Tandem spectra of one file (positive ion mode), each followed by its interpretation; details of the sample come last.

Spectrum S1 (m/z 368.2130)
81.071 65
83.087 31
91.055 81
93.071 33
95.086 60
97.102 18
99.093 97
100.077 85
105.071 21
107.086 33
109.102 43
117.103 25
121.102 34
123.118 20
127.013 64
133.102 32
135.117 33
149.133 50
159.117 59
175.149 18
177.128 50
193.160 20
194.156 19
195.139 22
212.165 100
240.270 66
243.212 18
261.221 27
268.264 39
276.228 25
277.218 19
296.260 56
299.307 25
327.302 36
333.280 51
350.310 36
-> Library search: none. Candidate ion formulas, none certain: C17H30N5O2S+ (score 0.09, explains 72%). By mass alone: 159.117 C12H15+, 149.133 C11H17+, 135.117 C10H15+, 133.102 C10H13+, 123.118 C9H15+, 121.102 C9H13+, 117.103 C5H13N2O+, 109.102 C8H13+, 107.086 C8H11+, 105.071 C8H9+, 100.077 C5H10NO+, 99.093 C5H11N2+, 97.102 C7H13+, 95.086 C7H11+, 93.071 C7H9+, 91.055 C7H7+, 83.087 C6H11+, 81.071 C6H9+. Eluted at 7.5 min.

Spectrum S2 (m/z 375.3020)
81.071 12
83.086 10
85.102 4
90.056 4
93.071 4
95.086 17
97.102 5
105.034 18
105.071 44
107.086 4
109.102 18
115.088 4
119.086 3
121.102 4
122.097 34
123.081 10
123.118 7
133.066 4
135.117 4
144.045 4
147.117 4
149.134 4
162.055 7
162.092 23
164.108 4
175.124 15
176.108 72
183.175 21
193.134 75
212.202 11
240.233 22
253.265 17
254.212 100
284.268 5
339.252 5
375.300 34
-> Ion formula probably C23H39N2O2+. (p = 0.60). Eluted at 7.4 min.
Peak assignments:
81.071 C6H9+
83.086 C6H11+
95.086 C7H11+
97.102 C7H13+
105.034 C7H5O+
105.071 C8H9+
109.102 C8H13+
122.097 C8H12N+
123.081 C8H11O+
123.118 C9H15+
133.066 C9H9O+
135.117 C10H15+
144.045 C9H6NO+
162.055 C9H8NO2+
162.092 C10H12NO+
164.108 C10H14NO+
175.124 C11H15N2+
176.108 C11H14NO+ (loss of C12H25NO)
183.175 C12H23O+ (loss of C11H16N2O)
193.134 C11H17N2O+ (loss of C12H22O)
212.202 C13H26NO+ (loss of C10H13NO)
240.233 C15H30NO+ (loss of C8H9NO)
253.265 C16H33N2+ (loss of C7H6O2)
254.212 C15H28NO2+ (loss of C8H11N)
375.300 C23H39N2O2+ precursor

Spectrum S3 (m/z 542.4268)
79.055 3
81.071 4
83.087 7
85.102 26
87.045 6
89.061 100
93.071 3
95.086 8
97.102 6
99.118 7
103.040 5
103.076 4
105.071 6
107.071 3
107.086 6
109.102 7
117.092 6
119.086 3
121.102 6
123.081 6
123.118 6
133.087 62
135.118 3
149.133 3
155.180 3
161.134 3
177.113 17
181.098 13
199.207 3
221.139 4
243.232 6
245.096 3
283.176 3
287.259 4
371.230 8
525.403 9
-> Tentatively CCCCCCCCCCCOCCOCCOCCOCCOCCOCCOCCOCCO or a related isomer (C27H56O9, [M+NH4]+). Likely class: Organooxygen compounds. (p = 0.51). Eluted at 7.5 min.
Candidates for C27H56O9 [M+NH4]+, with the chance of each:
CCCCCCCCCCCOCCOCCOCCOCCOCCOCCOCCOCCO (0.51)
none of these (0.49)
Peak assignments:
81.071 C6H9+
83.087 C6H11+
85.102 C6H13+
87.045 C4H7O2+
89.061 C4H9O2+
95.086 C7H11+
97.102 C7H13+
99.118 C7H15+
103.040 C4H7O3+
103.076 C5H11O2+
105.071 C8H9+
107.086 C8H11+
109.102 C8H13+
117.092 C6H13O2+
121.102 C9H13+
123.081 C8H11O+
123.118 C9H15+
133.087 C6H13O3+
177.113 C8H17O4+
221.139 C10H21O5+
371.230 C16H35O9+ (loss of C11H25N)
525.403 C27H57O9+ (loss of NH3)

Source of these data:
Organisms in the study include: Epicoccum, Bacillus
MS platform: Q Exactive
Preparation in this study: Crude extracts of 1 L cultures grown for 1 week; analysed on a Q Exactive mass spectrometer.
Time: 1 week
Material: crude extract of culture
Dataset: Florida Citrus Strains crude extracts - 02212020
